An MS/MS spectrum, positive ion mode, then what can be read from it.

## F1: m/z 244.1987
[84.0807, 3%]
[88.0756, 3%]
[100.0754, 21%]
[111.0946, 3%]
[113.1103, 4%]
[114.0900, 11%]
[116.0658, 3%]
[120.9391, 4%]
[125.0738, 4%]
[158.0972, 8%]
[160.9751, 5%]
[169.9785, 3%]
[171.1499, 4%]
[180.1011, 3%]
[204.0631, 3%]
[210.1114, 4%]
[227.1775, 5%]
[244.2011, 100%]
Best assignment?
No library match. No formula scored well. RT 0.6 min.

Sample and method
Species: Homo sapiens
Acquired on: maXis
Preparation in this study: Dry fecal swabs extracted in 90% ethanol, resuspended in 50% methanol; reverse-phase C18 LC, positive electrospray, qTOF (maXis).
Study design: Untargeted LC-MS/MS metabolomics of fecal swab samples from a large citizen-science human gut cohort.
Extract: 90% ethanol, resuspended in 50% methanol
Material: feces
Clinical group: healthy
Project: AmericanGut3K dataset
MassIVE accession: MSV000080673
